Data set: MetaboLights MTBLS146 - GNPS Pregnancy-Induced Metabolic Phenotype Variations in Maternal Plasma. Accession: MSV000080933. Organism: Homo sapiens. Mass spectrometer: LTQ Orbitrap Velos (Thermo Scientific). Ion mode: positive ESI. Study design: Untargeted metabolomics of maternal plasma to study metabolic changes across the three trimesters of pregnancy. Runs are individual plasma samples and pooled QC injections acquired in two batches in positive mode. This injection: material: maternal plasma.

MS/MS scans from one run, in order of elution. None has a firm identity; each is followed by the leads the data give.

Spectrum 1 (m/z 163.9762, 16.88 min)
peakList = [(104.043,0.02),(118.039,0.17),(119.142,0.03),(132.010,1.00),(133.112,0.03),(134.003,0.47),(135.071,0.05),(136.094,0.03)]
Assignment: Likely inorganic or metal-containing ion. A better scan would help confirm this. (p = 0.62)

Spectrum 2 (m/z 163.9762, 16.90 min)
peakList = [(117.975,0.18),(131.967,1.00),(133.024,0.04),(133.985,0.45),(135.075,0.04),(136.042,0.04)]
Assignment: Likely inorganic or metal-containing ion. A better scan would help confirm this. (p = 0.64)

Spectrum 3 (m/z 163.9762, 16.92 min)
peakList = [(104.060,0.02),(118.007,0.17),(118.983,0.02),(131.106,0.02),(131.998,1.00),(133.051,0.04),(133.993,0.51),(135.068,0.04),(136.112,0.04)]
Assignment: Likely inorganic or metal-containing ion. A better scan would help confirm this. (p = 0.76)

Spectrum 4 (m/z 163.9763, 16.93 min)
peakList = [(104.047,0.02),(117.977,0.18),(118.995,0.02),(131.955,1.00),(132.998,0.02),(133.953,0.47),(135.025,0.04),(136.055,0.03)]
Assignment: Likely inorganic or metal-containing ion. A better scan would help confirm this. (p = 0.71)

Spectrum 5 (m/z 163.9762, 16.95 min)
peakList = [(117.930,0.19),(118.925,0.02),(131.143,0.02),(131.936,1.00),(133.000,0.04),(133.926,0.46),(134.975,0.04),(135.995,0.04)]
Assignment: Likely inorganic or metal-containing ion. A better scan would help confirm this. (p = 0.68)

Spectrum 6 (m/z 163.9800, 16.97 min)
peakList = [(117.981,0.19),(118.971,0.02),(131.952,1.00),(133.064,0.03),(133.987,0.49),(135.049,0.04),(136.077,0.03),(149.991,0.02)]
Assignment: Likely iron adduct ion: FeC6H6NO+. A better scan would help confirm this. (p = 0.89)

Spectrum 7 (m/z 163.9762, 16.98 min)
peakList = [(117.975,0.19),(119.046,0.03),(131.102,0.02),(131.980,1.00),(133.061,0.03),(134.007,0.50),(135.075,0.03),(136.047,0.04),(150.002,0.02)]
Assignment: Likely inorganic or metal-containing ion. A better scan would help confirm this. (p = 0.64)

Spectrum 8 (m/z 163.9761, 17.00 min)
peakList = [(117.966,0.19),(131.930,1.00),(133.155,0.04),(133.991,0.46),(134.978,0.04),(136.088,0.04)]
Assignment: Likely inorganic or metal-containing ion. A better scan would help confirm this. (p = 0.72)

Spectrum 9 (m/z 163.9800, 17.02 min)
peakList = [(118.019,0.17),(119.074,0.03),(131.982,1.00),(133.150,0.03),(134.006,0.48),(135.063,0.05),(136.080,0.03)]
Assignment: Likely inorganic or metal-containing ion. A better scan would help confirm this. (p = 0.78)

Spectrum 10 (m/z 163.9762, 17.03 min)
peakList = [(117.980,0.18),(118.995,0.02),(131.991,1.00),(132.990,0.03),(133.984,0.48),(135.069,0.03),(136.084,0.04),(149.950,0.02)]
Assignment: Likely inorganic or metal-containing ion. A better scan would help confirm this. (p = 0.75)

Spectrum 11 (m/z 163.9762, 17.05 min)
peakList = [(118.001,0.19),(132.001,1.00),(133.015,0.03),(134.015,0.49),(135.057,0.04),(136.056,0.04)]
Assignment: Likely inorganic or metal-containing ion. A better scan would help confirm this. (p = 0.75)

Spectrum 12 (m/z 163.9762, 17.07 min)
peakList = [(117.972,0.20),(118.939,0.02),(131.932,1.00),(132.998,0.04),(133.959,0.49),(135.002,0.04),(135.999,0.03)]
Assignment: Likely inorganic or metal-containing ion. A better scan would help confirm this. (p = 0.72)

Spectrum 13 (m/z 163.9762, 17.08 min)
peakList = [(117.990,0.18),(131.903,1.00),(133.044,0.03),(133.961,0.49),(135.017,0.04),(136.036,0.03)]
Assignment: Likely inorganic or metal-containing ion. A better scan would help confirm this. (p = 0.74)

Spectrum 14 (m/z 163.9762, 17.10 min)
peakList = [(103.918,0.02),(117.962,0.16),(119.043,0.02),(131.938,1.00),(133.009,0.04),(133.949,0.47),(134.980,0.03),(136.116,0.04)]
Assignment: Likely inorganic or metal-containing ion. A better scan would help confirm this. (p = 0.72)

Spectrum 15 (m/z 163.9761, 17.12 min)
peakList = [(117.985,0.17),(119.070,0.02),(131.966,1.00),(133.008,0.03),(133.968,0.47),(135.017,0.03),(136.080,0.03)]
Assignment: Likely inorganic or metal-containing ion. A better scan would help confirm this. (p = 0.72)

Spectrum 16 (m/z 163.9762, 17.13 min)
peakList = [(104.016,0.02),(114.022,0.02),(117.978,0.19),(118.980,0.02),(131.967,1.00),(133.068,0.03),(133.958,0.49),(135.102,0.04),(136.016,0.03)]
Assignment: Likely inorganic or metal-containing ion. A better scan would help confirm this. (p = 0.74)

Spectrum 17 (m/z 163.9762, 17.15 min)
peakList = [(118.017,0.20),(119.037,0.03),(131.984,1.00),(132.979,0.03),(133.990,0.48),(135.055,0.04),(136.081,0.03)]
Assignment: Likely inorganic or metal-containing ion. A better scan would help confirm this. (p = 0.71)

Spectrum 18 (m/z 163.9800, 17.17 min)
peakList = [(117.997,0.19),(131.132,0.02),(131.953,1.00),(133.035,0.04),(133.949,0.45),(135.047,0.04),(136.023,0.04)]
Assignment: Likely inorganic or metal-containing ion. A better scan would help confirm this. (p = 0.78)

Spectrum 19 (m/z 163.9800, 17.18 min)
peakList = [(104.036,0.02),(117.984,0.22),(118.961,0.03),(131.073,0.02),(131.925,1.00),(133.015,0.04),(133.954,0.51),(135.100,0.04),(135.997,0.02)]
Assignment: Likely inorganic or metal-containing ion. A better scan would help confirm this. (p = 0.78)
